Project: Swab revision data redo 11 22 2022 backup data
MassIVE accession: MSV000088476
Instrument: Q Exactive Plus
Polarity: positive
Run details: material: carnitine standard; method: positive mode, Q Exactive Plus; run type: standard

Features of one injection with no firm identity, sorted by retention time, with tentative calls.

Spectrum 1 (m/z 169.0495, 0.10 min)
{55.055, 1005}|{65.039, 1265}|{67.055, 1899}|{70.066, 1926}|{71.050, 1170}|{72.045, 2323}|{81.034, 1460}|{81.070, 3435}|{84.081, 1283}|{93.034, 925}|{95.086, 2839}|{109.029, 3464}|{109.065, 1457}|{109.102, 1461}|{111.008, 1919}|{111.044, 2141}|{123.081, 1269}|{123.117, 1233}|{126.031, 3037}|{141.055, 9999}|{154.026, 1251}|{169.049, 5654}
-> Neutral losses: CO to 141.055, C2H4O2 to 109.029. By mass alone: 111.044 C6H7O2+, 111.008 C5H3O3+, 109.065 C7H9O+, 109.029 C6H5O2+, 93.034 C6H5O+, 81.070 C6H9+, 81.034 C5H5O+, 71.050 C4H7O+, 67.055 C5H7+, 65.039 C5H5+, 55.055 C4H7+.

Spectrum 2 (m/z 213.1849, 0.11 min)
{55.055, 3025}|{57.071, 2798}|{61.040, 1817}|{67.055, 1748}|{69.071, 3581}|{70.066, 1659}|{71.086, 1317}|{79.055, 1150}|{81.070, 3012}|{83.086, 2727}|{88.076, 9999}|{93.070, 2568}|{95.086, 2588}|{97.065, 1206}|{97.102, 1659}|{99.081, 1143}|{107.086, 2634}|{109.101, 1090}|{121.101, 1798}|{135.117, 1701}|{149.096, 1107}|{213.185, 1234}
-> By mass alone: 109.101 C8H13+, 99.081 C6H11O+, 97.102 C7H13+, 97.065 C6H9O+, 95.086 C7H11+, 83.086 C6H11+, 81.070 C6H9+, 71.086 C5H11+, 69.071 C5H9+, 67.055 C5H7+, 57.071 C4H9+, 55.055 C4H7+.

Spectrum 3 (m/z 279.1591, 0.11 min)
{57.071, 1649} C4H9+|{61.040, 2290}|{65.040, 267}|{67.055, 461} C5H7+|{69.071, 479} C5H9+|{71.086, 381}|{79.055, 474} C6H7+|{81.070, 793} C6H9+|{83.049, 417} C5H7O+|{83.086, 305}|{93.071, 650} C7H9+|{95.050, 598} C6H7O+|{95.086, 785} C7H11+|{107.086, 286}|{109.102, 376}|{119.086, 272}|{121.029, 677} C7H5O2+|{149.023, 9999} C8H5O3+|{159.118, 312}|{167.034, 408} C8H7O4+|{201.047, 507}|{219.057, 1477}
-> [M+H]+ of C16H22O4; probably Dibutyl phthalate, CCCCOC(=O)c1ccccc1C(=O)OCCCC or a near isomer. Class: Benzene and substituted derivatives.
Structure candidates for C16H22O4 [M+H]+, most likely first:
- Dibutyl phthalate, CCCCOC(=O)c1ccccc1C(=O)OCCCC, p=0.77
- Diisobutyl phthalate, CC(C)COC(=O)c1ccccc1C(=O)OCC(C)C, p=0.06
- not listed, p=0.17

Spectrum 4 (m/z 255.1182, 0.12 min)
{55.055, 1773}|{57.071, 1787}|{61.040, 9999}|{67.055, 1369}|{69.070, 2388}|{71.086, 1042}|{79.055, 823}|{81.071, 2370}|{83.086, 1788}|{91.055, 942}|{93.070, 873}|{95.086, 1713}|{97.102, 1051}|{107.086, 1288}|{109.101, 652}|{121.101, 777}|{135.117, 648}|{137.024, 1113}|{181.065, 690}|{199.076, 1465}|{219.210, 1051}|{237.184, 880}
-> Ranked ion formulas (unconfirmed): C8H19N2O7+, score 0.38. By mass alone: 135.117 C10H15+, 121.101 C9H13+, 109.101 C8H13+, 107.086 C8H11+, 97.102 C7H13+, 95.086 C7H11+, 93.070 C7H9+, 91.055 C7H7+, 83.086 C6H11+, 81.071 C6H9+, 79.055 C6H7+, 71.086 C5H11+, 69.070 C5H9+, 67.055 C5H7+, 57.071 C4H9+, 55.055 C4H7+.

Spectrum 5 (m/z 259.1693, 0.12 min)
{57.071, 525} C4H9+|{61.040, 1477}|{67.055, 198} C5H7+|{91.055, 211} C7H7+|{93.070, 271} C7H9+|{95.086, 161} C7H11+|{105.070, 264} C8H9+|{107.049, 241} C7H7O+|{119.049, 216} C8H7O+|{119.086, 215} C9H11+|{121.065, 1221} C8H9O+|{133.065, 290} C9H9O+|{137.060, 395} C8H9O2+|{139.039, 180}|{149.060, 1341} C9H9O2+|{165.055, 321}|{188.083, 409} C12H12O2+•|{203.106, 479} C13H15O2+|{229.123, 198} C15H17O2+|{243.138, 290} C16H19O2+|{244.146, 581} C16H20O2+•|{259.169, 9999} C17H23O2+ precursor
-> Tentative composition C17H23O2+.

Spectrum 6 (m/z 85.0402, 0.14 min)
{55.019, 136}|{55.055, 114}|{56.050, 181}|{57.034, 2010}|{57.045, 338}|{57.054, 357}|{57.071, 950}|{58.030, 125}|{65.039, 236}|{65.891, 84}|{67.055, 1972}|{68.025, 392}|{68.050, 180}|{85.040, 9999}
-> Neutral losses: CO to 57.045. By mass alone: 58.030 C2H4NO+, 57.045 C2H5N2+, 57.034 C3H5O+, 55.019 C3H3O+.

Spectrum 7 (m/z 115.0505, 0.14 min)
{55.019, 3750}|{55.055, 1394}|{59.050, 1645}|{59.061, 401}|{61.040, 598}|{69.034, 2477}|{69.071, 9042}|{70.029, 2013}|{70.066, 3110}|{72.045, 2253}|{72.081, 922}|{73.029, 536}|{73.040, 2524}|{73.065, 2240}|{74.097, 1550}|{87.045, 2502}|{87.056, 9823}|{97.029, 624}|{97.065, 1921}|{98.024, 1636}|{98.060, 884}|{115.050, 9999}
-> C4H7N2O2+; most likely C4H6N2O2 as [M+H]+. No structure assigned.

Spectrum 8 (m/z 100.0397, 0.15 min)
{54.035, 206}|{55.019, 1617} C3H3O+|{55.055, 604}|{56.050, 2768} C3H6N+|{57.045, 113}|{57.071, 564}|{58.029, 446} C2H4NO+|{58.066, 537}|{61.040, 334}|{69.034, 205}|{69.070, 289}|{70.066, 178}|{72.045, 9999} C3H6NO+|{72.056, 1315}|{72.081, 570}|{82.029, 756} C4H4NO+|{82.066, 1074}|{83.013, 215}|{83.050, 405}|{100.040, 4696} C4H6NO2+ precursor
-> [M+H]+ of C4H5NO2; best candidate, uncertain: Succinimide, O=C1CCC(=O)N1.
Structure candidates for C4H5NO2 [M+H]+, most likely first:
- Succinimide, O=C1CCC(=O)N1, p=0.56
- 5-iminooxolan-2-one, N=C1CCC(=O)O1, p=0.12
- not listed, p=0.32

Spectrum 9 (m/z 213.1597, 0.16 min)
{55.055, 3259} C4H7+|{57.071, 2455} C4H9+|{61.040, 1440}|{67.055, 1416} C5H7+|{69.071, 4187} C5H9+|{70.066, 1916} C4H8N+|{71.086, 1212} C5H11+|{79.055, 1455} C6H7+|{81.070, 3091} C6H9+|{83.086, 2910} C6H11+|{88.076, 9999} C4H10NO+|{93.070, 1589} C7H9+|{95.086, 3432} C7H11+|{97.065, 1352} C6H9O+|{97.102, 1964} C7H13+|{107.086, 2264} C8H11+|{109.101, 1420} C8H13+|{121.101, 1832} C9H13+|{135.117, 2001} C10H15+|{177.164, 1193}|{195.138, 1258}|{213.160, 3862} C11H21N2O2+ precursor
-> C11H21N2O2+; most likely C11H20N2O2 as [M+H]+. No structure assigned.

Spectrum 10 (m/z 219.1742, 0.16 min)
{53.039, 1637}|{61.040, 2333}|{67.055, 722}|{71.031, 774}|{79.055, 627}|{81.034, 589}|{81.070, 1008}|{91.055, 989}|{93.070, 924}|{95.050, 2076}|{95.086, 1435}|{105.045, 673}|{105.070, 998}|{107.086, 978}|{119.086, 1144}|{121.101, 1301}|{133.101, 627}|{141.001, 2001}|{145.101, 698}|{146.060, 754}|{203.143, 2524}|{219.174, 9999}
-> By mass alone: 145.101 C11H13+, 133.101 C10H13+, 121.101 C9H13+, 119.086 C9H11+, 107.086 C8H11+, 105.070 C8H9+, 95.086 C7H11+, 95.050 C6H7O+, 93.070 C7H9+, 91.055 C7H7+, 81.070 C6H9+, 81.034 C5H5O+, 79.055 C6H7+, 67.055 C5H7+, 53.039 C4H5+.

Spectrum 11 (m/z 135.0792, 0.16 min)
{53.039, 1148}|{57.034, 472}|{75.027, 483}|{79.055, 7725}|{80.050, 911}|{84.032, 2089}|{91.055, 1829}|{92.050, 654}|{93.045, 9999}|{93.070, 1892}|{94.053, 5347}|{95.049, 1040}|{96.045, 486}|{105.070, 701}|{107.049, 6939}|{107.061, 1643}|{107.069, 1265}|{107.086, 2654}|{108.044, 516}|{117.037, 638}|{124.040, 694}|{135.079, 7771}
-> By mass alone: 107.086 C8H11+, 107.061 C6H7N2+, 107.049 C7H7O+, 105.070 C8H9+, 95.049 C6H7O+, 93.070 C7H9+, 93.045 C5H5N2+, 92.050 C6H6N+, 91.055 C7H7+, 80.050 C5H6N+, 79.055 C6H7+, 53.039 C4H5+.

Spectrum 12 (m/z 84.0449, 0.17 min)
{53.003, 67}|{55.019, 53}|{55.055, 122}|{56.050, 2959} C3H6N+|{57.071, 94}|{67.055, 73}|{69.058, 146}|{82.066, 83}|{84.045, 9999} C4H6NO+ precursor
-> C4H6NO+; most likely C4H5NO as [M+H]+. No structure assigned.

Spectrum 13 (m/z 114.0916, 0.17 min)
{55.019, 391} C3H3O+|{55.055, 224} C4H7+|{57.046, 268}|{58.029, 257} C2H4NO+|{58.066, 176} C3H8N+|{68.050, 732} C4H6N+|{69.034, 176} C4H5O+|{69.070, 1226} C5H9+|{70.066, 433} C4H8N+|{71.050, 167} C4H7O+|{71.086, 126} C5H11+|{72.045, 1163} C3H6NO+|{72.081, 478} C4H10N+|{79.055, 876} C6H7+|{86.061, 2437} C4H8NO+|{86.072, 2518}|{91.058, 133}|{96.045, 511}|{96.081, 931} C6H10N+|{97.065, 335} C6H9O+|{104.082, 365}|{114.092, 9999} C6H12NO+ precursor
-> Composition C6H12NO+; not identified further.
Structure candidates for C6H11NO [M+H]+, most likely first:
- 2,3,4,5-tetrahydro-1H-azepin-7-ol, OC1=CCCCCN1, p=0.05
- 2-iminohexanal, CCCCC(=N)C=O, p=0.05
- not listed, p=0.90

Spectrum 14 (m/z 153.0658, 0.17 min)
{65.039, 584} C5H5+|{69.071, 317} C5H9+|{79.055, 614} C6H7+|{82.066, 576} C5H8N+|{92.050, 439} C6H6N+|{93.034, 525} C6H5O+|{93.070, 497}|{97.065, 348} C6H9O+|{107.049, 914}|{107.086, 630}|{108.045, 453} C6H6NO+|{108.056, 302}|{109.065, 403}|{110.060, 661} C6H8NO+|{111.044, 1159} C6H7O2+|{111.080, 334}|{125.060, 801}|{125.071, 317} C6H9N2O+|{126.055, 598} C6H8NO2+|{135.044, 376}|{136.039, 1016} C7H6NO2+|{153.066, 9999} C7H9N2O2+ precursor
-> Tentatively N1-Methyl-2-pyridone-5-carboxamide, Cn1cc(C(N)=O)ccc1=O or a related isomer (C7H8N2O2, [M+H]+).
Structure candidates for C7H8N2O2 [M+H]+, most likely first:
- N1-Methyl-2-pyridone-5-carboxamide, Cn1cc(C(N)=O)ccc1=O, p=0.12
- not listed, p=0.88

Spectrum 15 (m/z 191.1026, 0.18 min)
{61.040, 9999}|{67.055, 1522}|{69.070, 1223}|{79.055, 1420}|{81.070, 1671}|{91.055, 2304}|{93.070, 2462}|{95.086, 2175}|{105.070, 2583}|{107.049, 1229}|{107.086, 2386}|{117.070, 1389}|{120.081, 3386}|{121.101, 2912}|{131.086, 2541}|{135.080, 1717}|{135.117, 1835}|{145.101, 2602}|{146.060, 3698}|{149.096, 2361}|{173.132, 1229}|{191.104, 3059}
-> Tentative composition C7H15N2O4+.

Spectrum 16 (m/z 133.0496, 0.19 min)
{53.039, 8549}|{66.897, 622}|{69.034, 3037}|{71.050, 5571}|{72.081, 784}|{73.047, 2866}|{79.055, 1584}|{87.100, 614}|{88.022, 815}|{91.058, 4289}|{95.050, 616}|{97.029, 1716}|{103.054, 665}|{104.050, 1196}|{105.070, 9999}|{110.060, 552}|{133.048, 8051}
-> Neutral losses: 2 H2O to 97.029, CH2O2 + H2O to 69.034. By mass alone: 110.060 C6H8NO+, 95.050 C6H7O+, 79.055 C6H7+, 71.050 C4H7O+, 69.034 C4H5O+, 53.039 C4H5+.

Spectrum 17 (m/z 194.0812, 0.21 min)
{61.040, 108}|{72.938, 294}|{76.040, 6396} C2H6NO2+|{82.934, 490}|{89.964, 525}|{90.965, 228}|{91.055, 9999} C7H7+|{105.034, 1103} C7H5O+|{118.954, 127}|{120.081, 238}|{132.970, 174}|{135.044, 142}|{141.970, 503}|{147.957, 137}|{148.076, 141}|{152.904, 134}|{152.933, 136}|{170.914, 2898}|{170.973, 204}|{176.071, 175}|{188.925, 2279}|{194.081, 358} C10H12NO3+ precursor
-> Tentative composition C10H12NO3+. The call may need more than this one scan.
Structure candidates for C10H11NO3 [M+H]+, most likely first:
- Phenylacetylglycine, O=C(O)CNC(=O)Cc1ccccc1, p=0.45
- not listed, p=0.55

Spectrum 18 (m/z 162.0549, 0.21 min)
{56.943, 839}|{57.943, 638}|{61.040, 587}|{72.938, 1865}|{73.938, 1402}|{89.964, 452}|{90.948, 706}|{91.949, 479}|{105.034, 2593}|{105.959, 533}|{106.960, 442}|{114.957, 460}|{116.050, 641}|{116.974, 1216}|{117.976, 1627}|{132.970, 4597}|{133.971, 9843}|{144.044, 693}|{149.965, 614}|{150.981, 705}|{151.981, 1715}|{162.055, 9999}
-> Tentative composition C9H8NO2+. Some main peaks are unassigned, so the spectrum may be mixed.

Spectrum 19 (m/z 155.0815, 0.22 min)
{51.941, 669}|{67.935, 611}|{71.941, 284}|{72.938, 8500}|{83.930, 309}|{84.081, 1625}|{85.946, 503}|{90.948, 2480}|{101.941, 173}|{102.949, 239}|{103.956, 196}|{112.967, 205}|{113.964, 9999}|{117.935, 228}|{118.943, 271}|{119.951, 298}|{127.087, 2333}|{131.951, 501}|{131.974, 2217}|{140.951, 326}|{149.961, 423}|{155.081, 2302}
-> C7H11N2O2+; most likely C7H10N2O2 as [M+H]+. No structure assigned. Some main peaks are unassigned, so the spectrum may be mixed.

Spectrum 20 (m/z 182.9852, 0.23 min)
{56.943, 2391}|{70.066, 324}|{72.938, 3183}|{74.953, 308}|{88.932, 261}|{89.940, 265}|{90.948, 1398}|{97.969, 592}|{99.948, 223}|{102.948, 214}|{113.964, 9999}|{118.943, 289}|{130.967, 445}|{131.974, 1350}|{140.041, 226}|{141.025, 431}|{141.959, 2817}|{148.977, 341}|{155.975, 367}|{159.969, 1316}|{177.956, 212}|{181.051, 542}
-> Likely iron adduct ion: FeC5H7N2O2+.

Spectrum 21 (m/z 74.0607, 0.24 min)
{56.050, 3610} C3H6N+|{57.034, 962} C3H5O+|{57.045, 727}|{57.071, 1195}|{74.061, 9999} C3H8NO+ precursor
-> Tentative composition C3H8NO+.
Structure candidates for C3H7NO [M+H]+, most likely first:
- 2-aminoprop-2-en-1-ol, C=C(N)CO, p=0.15
- N-Methylacetamide, CNC(C)=O, p=0.11
- Propanamide, CCC(N)=O, p=0.09
- 3-aminoprop-2-en-1-ol, NC=CCO, p=0.08
- Aminoacetone, CC(=O)CN, p=0.07
- not listed, p=0.50

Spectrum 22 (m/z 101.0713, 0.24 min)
{55.055, 699}|{56.050, 1550} C3H6N+|{56.965, 149}|{57.045, 410} C2H5N2+|{57.053, 109}|{58.030, 135}|{58.053, 130}|{58.066, 436} C3H8N+|{59.061, 9999} C2H7N2+|{60.045, 1260} C2H6NO+|{68.008, 189}|{72.081, 271}|{73.011, 205}|{73.029, 121}|{73.040, 258}|{73.077, 128}|{74.061, 384}|{83.050, 202}|{83.061, 480} C4H7N2+|{84.045, 552} C4H6NO+|{84.081, 129}|{101.071, 2810} C4H9N2O+ precursor
-> C4H9N2O+; most likely C4H8N2O as [M+H]+. No structure assigned.
